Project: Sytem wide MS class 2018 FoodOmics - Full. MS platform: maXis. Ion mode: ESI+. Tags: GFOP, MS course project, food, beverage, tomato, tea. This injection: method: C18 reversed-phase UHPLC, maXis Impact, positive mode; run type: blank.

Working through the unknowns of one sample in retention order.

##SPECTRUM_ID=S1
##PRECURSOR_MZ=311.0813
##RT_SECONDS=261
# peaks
156.0773 = 1000 C6H10N3O2+ from *Nc1cc(OC)nc(OC)n1
108.0453 = 410 C6H6NO+
156.0120 = 335 C6H6NO2S+ from *S(=O)(=O)c1ccc(N)cc1
311.0810 = 149 C12H15N4O4S+ precursor
154.0620 = 109 C6H8N3O2+ from *Nc1cc(OC)nc(OC)n1
92.0511 = 104
173.0588 = 102
245.1028 = 97 C12H13N4O2+
218.0226 = 61 C6H8N3O4S+ from *S(=O)(=O)Nc1cc(OC)nc(OC)n1
155.0681 = 58
230.0794 = 54
157.0805 = 54
127.0502 = 53 C5H7N2O2+
141.0533 = 46
109.0477 = 37
157.0499 = 31
126.0679 = 23
124.0509 = 21
$$$$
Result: Likely Sulfadimethoxine, COc1cc(NS(=O)(=O)c2ccc(N)cc2)nc(OC)n1 (C12H14N4O4S, [M+H]+). Class: Benzene and substituted derivatives.
Chance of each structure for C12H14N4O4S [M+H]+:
- Sulfadimethoxine, COc1cc(NS(=O)(=O)c2ccc(N)cc2)nc(OC)n1: 79%
- sulphamoprine, COc1cc(OC)nc(NS(=O)(=O)c2ccc(N)cc2)n1: 9%
- Sulfadoxine, COc1ncnc(NS(=O)(=O)c2ccc(N)cc2)c1OC: 5%
- none of these: 7%

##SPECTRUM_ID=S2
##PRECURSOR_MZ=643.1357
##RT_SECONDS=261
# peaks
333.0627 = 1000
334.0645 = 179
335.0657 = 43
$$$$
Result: Ion formula probably C24H28N8NaO8S2+.

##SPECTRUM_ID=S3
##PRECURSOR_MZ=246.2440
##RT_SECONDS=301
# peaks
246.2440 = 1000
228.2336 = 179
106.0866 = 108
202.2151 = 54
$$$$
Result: Composition C14H32NO2+; not identified further. This scan alone may not settle the call.

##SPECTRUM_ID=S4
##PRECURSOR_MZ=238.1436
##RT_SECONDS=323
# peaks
178.1232 = 1000 C11H16NO+
136.1126 = 225 C9H14N+
148.0769 = 170
137.0951 = 104 C9H13O+
149.0822 = 98
109.0628 = 85
179.1237 = 81
238.1455 = 76 C13H20NO3+ precursor
150.1280 = 71 C10H16N+
119.0847 = 51 C9H11+
$$$$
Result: Likely formula C13H19NO3 ([M+H]+, ion C13H20NO3+).

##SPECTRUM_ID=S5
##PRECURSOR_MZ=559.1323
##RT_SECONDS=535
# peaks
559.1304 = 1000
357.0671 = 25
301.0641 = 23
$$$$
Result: Likely siloxane background ion. This scan alone may not settle the call.

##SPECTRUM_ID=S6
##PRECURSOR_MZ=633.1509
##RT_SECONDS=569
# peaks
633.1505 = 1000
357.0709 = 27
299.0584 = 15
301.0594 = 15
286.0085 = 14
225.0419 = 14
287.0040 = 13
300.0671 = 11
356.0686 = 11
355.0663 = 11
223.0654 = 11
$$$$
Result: Likely siloxane background ion.

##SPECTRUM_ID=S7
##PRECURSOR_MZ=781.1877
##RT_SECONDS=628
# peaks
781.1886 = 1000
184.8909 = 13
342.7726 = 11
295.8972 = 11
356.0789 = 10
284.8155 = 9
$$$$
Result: Likely siloxane background ion. This scan alone may not settle the call.

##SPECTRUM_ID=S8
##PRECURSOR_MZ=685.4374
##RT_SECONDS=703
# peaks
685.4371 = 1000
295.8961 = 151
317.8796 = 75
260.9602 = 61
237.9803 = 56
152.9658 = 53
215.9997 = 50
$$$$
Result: Composition C42H63NaO4P+; not identified further. Another ion of the same compound would help confirm this.

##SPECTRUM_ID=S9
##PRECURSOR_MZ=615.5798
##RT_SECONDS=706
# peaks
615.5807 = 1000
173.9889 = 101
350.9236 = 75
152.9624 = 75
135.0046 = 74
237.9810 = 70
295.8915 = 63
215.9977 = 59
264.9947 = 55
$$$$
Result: Likely inorganic or metal-containing ion. This scan alone may not settle the call.

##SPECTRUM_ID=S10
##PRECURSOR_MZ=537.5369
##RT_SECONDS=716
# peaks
282.2801 = 1000 C18H36NO+
283.2838 = 213
299.3072 = 201 C18H39N2O+
281.2959 = 124 C18H37N2+
300.3089 = 65
284.2871 = 25
537.5352 = 24 C34H69N2O2+ precursor
$$$$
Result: [M+H]+ of C34H68N2O2; a weak lead is N-[2-(hexadecanoylamino)ethyl]hexadecanamide, CCCCCCCCCCCCCCCC(=O)NCCNC(=O)CCCCCCCCCCCCCCC or something close to it.
Chance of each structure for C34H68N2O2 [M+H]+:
- N-[2-(hexadecanoylamino)ethyl]hexadecanamide, CCCCCCCCCCCCCCCC(=O)NCCNC(=O)CCCCCCCCCCCCCCC: 68%
- none of these: 32%

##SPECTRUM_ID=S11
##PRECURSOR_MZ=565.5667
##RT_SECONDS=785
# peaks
282.2801 = 1000 C18H36NO+
310.3125 = 926
327.3367 = 245 C20H43N2O+
299.3063 = 208 C18H39N2O+
311.3141 = 203
283.2814 = 198
309.3263 = 132 C20H41N2+
281.2947 = 116 C18H37N2+
565.5645 = 89 C36H73N2O2+ precursor
328.3436 = 51
284.2843 = 35
135.0042 = 32
312.3152 = 31
195.9727 = 31
300.3061 = 30
$$$$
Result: Likely N-[2-(hexadecanoylamino)ethyl]octadecanamide, CCCCCCCCCCCCCCCCCC(=O)NCCNC(=O)CCCCCCCCCCCCCCC or a close isomer (C36H72N2O2, [M+H]+).
Chance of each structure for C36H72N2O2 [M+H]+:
- N-[2-(hexadecanoylamino)ethyl]octadecanamide, CCCCCCCCCCCCCCCCCC(=O)NCCNC(=O)CCCCCCCCCCCCCCC: 73%
- none of these: 27%

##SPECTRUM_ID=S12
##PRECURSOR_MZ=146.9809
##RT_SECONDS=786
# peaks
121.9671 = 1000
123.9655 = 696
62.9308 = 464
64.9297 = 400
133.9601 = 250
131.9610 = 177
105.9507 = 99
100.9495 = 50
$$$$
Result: Likely inorganic or metal-containing ion.

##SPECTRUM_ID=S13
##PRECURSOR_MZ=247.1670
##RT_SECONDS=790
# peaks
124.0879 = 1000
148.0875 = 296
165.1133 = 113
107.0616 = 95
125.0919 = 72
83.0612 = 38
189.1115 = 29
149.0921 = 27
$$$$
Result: Ion formula probably C12H19N6+. The call may need more than this one scan.

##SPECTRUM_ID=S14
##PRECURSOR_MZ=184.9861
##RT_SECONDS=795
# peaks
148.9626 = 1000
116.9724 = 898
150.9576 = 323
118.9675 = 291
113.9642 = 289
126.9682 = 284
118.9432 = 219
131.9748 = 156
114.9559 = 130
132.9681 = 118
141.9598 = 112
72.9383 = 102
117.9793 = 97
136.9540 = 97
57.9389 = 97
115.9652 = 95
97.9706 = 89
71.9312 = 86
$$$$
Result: Likely inorganic or metal-containing ion.

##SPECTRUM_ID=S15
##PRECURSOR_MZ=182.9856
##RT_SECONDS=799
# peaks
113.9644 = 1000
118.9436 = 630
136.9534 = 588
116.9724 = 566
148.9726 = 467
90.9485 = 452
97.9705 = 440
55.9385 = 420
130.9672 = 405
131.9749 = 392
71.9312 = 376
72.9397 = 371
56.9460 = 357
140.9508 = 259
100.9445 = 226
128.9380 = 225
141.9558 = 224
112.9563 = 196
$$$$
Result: Likely inorganic or metal-containing ion.
